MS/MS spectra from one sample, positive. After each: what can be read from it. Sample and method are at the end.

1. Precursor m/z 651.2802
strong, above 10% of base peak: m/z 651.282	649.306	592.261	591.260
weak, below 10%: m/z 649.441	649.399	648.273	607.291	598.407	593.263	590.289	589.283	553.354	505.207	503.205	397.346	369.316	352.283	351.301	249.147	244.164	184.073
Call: Ion formula probably C37H39N4O7+. Observed at 527 s.

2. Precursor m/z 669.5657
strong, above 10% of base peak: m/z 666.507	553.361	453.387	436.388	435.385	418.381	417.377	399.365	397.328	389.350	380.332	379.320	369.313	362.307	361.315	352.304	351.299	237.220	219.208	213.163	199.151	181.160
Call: Ion formula probably C40H77O7+. This scan alone may not settle the call. Observed at 608 s.

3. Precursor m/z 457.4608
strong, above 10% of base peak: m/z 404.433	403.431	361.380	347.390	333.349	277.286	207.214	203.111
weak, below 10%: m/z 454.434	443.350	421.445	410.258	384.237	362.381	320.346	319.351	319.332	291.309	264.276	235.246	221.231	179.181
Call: Ion formula probably C29H61O3+. Observed at 595 s.

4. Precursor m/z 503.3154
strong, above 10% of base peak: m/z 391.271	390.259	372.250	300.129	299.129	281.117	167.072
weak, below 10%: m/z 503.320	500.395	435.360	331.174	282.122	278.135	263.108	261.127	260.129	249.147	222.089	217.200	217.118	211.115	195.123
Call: Ion formula probably C33H43O4+. This scan alone may not settle the call. Observed at 597 s.
Assigned peaks: 503.320: C33H43O4+ (precursor) | 299.129: C18H19O4+ | 281.117: C18H17O3+ | 261.127: C19H17O+ | 249.147: C15H21O3+

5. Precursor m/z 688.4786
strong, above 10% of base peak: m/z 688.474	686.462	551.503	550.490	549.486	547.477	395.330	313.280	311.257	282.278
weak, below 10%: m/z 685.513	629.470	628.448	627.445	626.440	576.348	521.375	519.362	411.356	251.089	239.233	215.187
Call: Ion formula probably C38H67NNaO8+. This scan alone may not settle the call. Observed at 590 s.
Assigned peaks: 688.474: C38H67NNaO8+ (precursor) | 576.348: C30H51NNaO8+ | 551.503: C35H67O4+ | 311.257: C19H35O3+ | 282.278: C18H36NO+ | 251.089: C11H16NaO5+

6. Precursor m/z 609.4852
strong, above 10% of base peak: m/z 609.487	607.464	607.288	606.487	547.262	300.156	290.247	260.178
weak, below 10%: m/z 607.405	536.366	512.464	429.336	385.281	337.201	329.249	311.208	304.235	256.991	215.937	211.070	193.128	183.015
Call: Ion formula C38H66NaO4+; adduct and structure open. This ion alone may not settle the call. Observed at 616 s.

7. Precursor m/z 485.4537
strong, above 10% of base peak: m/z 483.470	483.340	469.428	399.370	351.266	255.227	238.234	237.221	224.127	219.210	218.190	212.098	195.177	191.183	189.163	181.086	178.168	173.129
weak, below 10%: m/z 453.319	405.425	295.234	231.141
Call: Ion formula probably C30H61O4+. This scan alone may not settle the call. Observed at 569 s.

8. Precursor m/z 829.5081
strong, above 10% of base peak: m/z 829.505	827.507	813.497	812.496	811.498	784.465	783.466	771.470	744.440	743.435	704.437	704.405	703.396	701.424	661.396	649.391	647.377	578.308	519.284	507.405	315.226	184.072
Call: Mass differences fit H2O to 811.498, C2H6O to 783.466. Observed at 519 s.

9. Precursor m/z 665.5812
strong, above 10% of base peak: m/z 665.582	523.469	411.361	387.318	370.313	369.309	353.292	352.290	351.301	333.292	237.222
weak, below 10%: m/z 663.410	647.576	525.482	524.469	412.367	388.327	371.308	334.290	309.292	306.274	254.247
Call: Ion formula C40H77N2O5+; adduct and structure open. This scan alone may not settle the call. Observed at 546 s.
Structure candidates for C40H76N2O5 [M+H]+, most likely first: 0.09 CCCCCCCCCCCCCC(CC(=O)NC(CCCN)C(=O)O)OC(=O)CCCCCCCCCC1CC1CCCCCC | 0.04 CCCCCCCCCC=CCCCCCCCC(=O)OC(CCCCCCCC)CCCCCCC(=O)NC(CCCN)C(=O)O | 0.87 none of these
Assigned peaks: 665.582: C40H77N2O5+ (precursor) | 523.469: C33H63O4+ | 369.309: C21H41N2O3+ | 351.301: C21H39N2O2+ | 254.247: C16H32NO+ | 237.222: C16H29O+

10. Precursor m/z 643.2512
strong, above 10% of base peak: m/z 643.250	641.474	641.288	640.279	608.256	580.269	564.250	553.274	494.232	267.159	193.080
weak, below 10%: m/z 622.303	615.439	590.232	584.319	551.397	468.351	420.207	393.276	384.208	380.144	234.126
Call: Ion formula probably C36H36N4NaO6+. This ion alone may not settle the call. Observed at 505 s.

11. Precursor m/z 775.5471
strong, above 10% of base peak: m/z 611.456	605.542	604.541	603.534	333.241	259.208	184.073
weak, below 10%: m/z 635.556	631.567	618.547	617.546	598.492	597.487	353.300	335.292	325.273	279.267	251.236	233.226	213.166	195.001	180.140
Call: C42H80O10P+; most likely C42H79O10P as [M+H]+. No structure assigned. Class: Glycerophospholipids. Observed at 522 s.
Assigned peaks: 631.567: C41H75O4+ | 611.456: C39H64O3P+ | 604.541: C39H72O4+• | 603.534: C39H71O4+ | 333.241: C21H33O3+ | 325.273: C20H37O3+ | 279.267: C19H35O+ | 251.236: C17H31O+ | 233.226: C17H29+ | 184.073: C9H12O4+•

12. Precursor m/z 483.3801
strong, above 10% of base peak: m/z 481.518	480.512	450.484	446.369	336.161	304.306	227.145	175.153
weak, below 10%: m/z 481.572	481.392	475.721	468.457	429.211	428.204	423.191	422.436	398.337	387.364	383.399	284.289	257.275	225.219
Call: Ion formula probably C32H51O3+. This scan alone may not settle the call. Some main peaks are unassigned, so the spectrum may be mixed. Observed at 616 s.

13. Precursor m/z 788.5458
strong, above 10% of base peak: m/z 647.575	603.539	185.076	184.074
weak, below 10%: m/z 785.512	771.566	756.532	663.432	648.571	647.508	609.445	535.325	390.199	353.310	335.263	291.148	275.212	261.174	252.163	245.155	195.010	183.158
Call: Ion formula probably C42H79NO10P+. Observed at 529 s.

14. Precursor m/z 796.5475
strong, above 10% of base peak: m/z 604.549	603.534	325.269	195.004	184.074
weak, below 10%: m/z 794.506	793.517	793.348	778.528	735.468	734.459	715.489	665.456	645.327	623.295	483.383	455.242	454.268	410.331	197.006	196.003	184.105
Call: Probably PC 36:5;O, C44H78NO9P, as [M+H]+. Observed at 506 s.
Assigned peaks: 715.489: C39H72O9P+ (C5H7N lost) | 604.549: C35H74NO6+ | 603.534: C39H71O4+ | 483.383: C32H51O3+ | 455.242: C20H40O9P+ | 184.074: C5H15NO4P+

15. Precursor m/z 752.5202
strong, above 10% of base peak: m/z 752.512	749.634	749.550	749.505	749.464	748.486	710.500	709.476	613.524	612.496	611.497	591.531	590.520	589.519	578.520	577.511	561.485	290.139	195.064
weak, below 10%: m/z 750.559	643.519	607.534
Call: Ion formula probably C40H76NNaO8P+. Class: Glycerophospholipids. Observed at 594 s.
Assigned peaks: 752.512: C40H76NNaO8P+ (precursor) | 709.476: C38H71NaO8P+ (C2H5N lost) | 643.519: C39H73NaO3P+ | 611.497: C38H68NaO4+ | 589.519: C38H69O4+ | 290.139: C16H20NO4+

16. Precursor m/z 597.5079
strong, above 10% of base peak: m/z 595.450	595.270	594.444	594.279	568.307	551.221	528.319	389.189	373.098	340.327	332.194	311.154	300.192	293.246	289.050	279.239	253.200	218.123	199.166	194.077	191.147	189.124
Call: Ion formula probably C36H69O6+. This scan alone may not settle the call. Some main peaks are unassigned, so the spectrum may be mixed. Observed at 528 s.

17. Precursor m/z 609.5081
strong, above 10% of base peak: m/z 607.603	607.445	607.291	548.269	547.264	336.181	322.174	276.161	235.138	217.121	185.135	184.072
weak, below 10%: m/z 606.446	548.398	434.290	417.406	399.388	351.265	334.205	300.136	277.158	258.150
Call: Ion formula probably C37H69O6+. Some main peaks are unassigned, so the spectrum may be mixed. Observed at 564 s.

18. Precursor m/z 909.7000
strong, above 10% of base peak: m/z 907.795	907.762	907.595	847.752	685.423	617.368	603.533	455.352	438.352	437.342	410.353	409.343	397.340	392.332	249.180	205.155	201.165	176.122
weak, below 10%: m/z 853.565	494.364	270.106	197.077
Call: Ion formula probably C60H93O6+. This scan alone may not settle the call. Observed at 495 s.

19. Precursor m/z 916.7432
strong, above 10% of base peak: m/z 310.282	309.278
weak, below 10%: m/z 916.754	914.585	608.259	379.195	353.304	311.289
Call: Ion formula probably C52H102NO11+. Observed at 614 s.
Structure candidates for C52H98O11 [M+NH4]+, most likely first: 0.22 CCCCCCCCC=CCCCCCCCC(=O)OCCOCCOCCOCCOCCOCCOCCOCCOC(=O)CCCCCCCC=CCCCCCCCC (in silico) | 0.78 none of these
Assigned peaks: 916.754: C52H102NO11+ (precursor) | 353.304: C22H41O3+ | 309.278: C20H37O2+

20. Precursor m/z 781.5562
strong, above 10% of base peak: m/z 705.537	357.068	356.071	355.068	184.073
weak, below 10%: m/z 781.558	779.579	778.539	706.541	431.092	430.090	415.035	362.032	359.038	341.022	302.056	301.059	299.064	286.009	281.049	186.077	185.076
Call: Probably PC 36:5, C44H78NO8P, as [M+H]+. What was isolated is the M+1 isotope of that ion. Observed at 603 s.

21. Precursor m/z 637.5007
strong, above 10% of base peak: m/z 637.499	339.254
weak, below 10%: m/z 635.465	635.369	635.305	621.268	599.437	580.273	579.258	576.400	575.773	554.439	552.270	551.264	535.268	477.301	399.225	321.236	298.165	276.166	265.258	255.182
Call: Ion formula probably C36H70NaO7+. This ion alone may not settle the call. Observed at 532 s.

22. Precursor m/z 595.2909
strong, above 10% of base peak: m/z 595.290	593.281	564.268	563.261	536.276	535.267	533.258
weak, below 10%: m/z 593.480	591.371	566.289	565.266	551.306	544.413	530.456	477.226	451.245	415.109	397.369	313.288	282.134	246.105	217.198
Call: Ion formula probably C35H39N4O5+. Observed at 552 s.

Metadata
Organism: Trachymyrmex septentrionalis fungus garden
Acquired on: maXis
This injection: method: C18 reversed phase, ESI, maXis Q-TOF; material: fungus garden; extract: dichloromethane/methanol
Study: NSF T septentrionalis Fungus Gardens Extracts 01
